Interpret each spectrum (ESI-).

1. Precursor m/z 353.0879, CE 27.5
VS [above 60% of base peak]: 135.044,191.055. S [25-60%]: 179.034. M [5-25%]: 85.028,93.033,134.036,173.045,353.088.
Tentative composition C16H17O9-. This spectrum alone may not be enough to confirm it.

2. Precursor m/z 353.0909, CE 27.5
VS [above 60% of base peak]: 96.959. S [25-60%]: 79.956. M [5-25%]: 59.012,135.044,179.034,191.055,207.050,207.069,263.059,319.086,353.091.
C13H21O9S-; most likely C13H22O9S as [M-H]-. No structure assigned.

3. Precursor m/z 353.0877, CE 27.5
VS [above 60% of base peak]: 207.050 [C7H11O7-]. M [5-25%]: 85.028,101.023,109.028,119.049,127.039,129.018,135.044,163.039,173.045,189.040 [C7H9O6-],191.055 [C7H11O6-]. W [below 5%]: 71.013,73.028,81.033,87.007,179.034,353.087 [C16H17O9- (precursor)].
Tentatively O=C(C=Cc1ccc(O)cc1)OC1C(O)C(O)CC(O)(C(=O)O)C1O or a related isomer (C16H18O9, [M-H]-). Likely class: Cinnamic acids and derivatives.
Possible structures for C16H18O9 [M-H]- (probability): O=C(C=Cc1ccc(O)cc1)OC1C(O)C(O)CC(O)(C(=O)O)C1O (0.21) | O=C(C=Cc1ccc(O)cc1)OC1CC(O)(C(=O)O)C(O)C(O)C1O (0.08) | other (0.71)

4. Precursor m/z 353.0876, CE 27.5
VS [above 60% of base peak]: 207.050 [C7H11O7-]. M [5-25%]: 85.028,129.018. W [below 5%]: 109.028,208.054.
Tentatively O=C(C=Cc1ccc(O)cc1)OC1C(O)C(O)CC(O)(C(=O)O)C1O or a related isomer (C16H18O9, [M-H]-). Likely class: Cinnamic acids and derivatives.
Possible structures for C16H18O9 [M-H]- (probability): O=C(C=Cc1ccc(O)cc1)OC1C(O)C(O)CC(O)(C(=O)O)C1O (0.21) | O=C(C=Cc1ccc(O)cc1)OC1CC(O)(C(=O)O)C(O)C(O)C1O (0.08) | other (0.71)

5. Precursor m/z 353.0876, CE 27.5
VS [above 60% of base peak]: 191.055 [C7H11O6-]. M [5-25%]: 85.028,93.033,96.959,173.045,179.034 [C9H7O4-],353.088 [C16H17O9- (precursor)]. W [below 5%]: 87.007.
[M-H]- of C16H18O9; best candidate, uncertain: Chlorogenic Acid, O=C(C=Cc1ccc(O)c(O)c1)OC1CC(O)(C(=O)O)CC(O)C1O. This spectrum alone may not be enough to confirm it.
Possible structures for C16H18O9 [M-H]- (probability): Chlorogenic Acid, O=C(C=Cc1ccc(O)c(O)c1)OC1CC(O)(C(=O)O)CC(O)C1O (0.53) | other (0.47)

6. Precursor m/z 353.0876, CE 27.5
VS [above 60% of base peak]: 191.055 [C7H11O6-]. S [25-60%]: 93.033,173.045. M [5-25%]: 85.028,87.007,111.044,135.044,179.034 [C9H7O4-],207.051 [C7H11O7-],353.088 [C16H17O9- (precursor)]. W [below 5%]: 67.018,107.049,109.028,192.059.
Tentative composition C16H17O9-. This spectrum alone may not be enough to confirm it.

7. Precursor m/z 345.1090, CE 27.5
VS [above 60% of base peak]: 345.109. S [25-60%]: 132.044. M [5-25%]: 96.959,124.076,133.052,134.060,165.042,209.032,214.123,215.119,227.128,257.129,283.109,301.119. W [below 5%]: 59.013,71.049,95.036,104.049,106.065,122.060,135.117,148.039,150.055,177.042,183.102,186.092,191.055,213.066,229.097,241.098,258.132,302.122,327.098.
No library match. No formula scored well. Neutral losses: CO2 to 301.119. By mass alone: 165.042 C6H5N4O2-, 133.052 C6H5N4-, 95.036 C3H3N4-.

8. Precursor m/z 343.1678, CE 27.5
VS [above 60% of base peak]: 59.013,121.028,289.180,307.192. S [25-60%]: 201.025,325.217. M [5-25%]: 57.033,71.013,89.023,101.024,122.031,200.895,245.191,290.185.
The ion is C18H28ClO4-.

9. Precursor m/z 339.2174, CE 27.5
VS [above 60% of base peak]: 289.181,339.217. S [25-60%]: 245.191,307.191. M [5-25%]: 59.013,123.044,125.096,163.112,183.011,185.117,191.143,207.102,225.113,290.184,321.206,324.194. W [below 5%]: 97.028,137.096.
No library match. Formula candidates: C19H31O5-, score 0.91. Top candidate: [M-H]- of C19H32O5. If C19H31O5-: assigned ions: 307.191 C18H27O4-, 289.181 C18H25O3-, 245.191 C17H25O-, 225.113 C12H17O4-, 163.112 C11H15O-. Neutral losses: CH4O to 307.191.

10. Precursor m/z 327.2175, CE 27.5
VS [above 60% of base peak]: 201.113 [C10H17O4-],327.217 [C18H31O5- (precursor)]. S [25-60%]: 213.113 [C11H17O4-]. M [5-25%]: 57.033,113.096,125.096,127.112,155.107,171.102 [C9H15O3-],291.196 [C18H27O3- (2 H2O lost)],309.207 [C18H29O4- (H2O lost)]. W [below 5%]: 151.112,165.091.
Tentative composition C18H31O5-. This spectrum alone may not be enough to confirm it.

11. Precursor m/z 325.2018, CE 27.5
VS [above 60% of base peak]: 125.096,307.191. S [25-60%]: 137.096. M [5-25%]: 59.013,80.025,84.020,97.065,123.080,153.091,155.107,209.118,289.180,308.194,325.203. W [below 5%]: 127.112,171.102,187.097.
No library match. No formula scored well. Neutral losses: H2O to 307.191. By mass alone: 80.025 C3H2N3-.

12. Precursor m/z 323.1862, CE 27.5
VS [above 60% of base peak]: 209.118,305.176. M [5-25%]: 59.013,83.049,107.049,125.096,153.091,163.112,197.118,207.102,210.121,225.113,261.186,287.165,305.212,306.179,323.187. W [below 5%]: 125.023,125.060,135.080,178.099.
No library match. No formula scored well. Neutral losses: H2O to 305.176, 2 H2O to 287.165.

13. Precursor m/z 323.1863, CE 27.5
VS [above 60% of base peak]: 237.149 [C14H21O3- (C4H6O2 lost)],305.176 [C18H25O4- (H2O lost)]. S [25-60%]: 59.012,95.049,113.060,209.118 [C12H17O3-],287.165 [C18H23O3- (2 H2O lost)],323.186 [C18H27O5- (precursor)]. M [5-25%]: 57.033,71.012,71.049,81.033,83.013,83.049,84.020,85.028,89.023,97.065,101.023,101.060,109.065,113.023,123.080,125.096,135.080,161.045,163.112,171.102,177.128,185.119 [C10H17O3-],189.127,203.108 [C13H15O2-],225.113 [C12H17O4- (C6H10O lost)],238.152,243.175 [C17H23O- (CH4O4 lost)],265.145 [C15H21O4- (C3H6O lost)].
Tentative composition C18H27O5-. This spectrum alone may not be enough to confirm it.

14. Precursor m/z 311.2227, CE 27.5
VS [above 60% of base peak]: 293.212 [C18H29O3- (H2O lost)],311.222 [C18H31O4- (precursor)]. M [5-25%]: 139.112,171.102. W [below 5%]: 59.013,163.112 [C11H15O-],201.112,249.222 [C17H29O- (CH2O3 lost)],294.215.
Tentative composition C18H31O4-. This spectrum alone may not be enough to confirm it.

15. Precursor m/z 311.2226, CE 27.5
VS [above 60% of base peak]: 311.223 [C18H31O4- (precursor)]. M [5-25%]: 171.102,193.122,197.117,211.133 [C12H19O3-],293.212 [C18H29O3- (H2O lost)]. W [below 5%]: 57.033,59.012,83.049,99.080,113.096,121.101,125.096 [C8H13O-],127.111,129.091,139.111,151.112,153.128,165.127,167.108 [C10H15O2-],169.123 [C10H17O2-],172.105,181.122,183.138,185.118 [C10H17O3-],199.133 [C11H19O3-],201.111,275.201 [C18H27O2- (2 H2O lost)],294.216.
Tentative composition C18H31O4-. This spectrum alone may not be enough to confirm it.

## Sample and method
Species named by the depositors: Vachellia farnesiana
Instrument: Q Exactive
Data set: Reference metabolome of Vachellia farnesiana, several tissues, redundant spectra removed
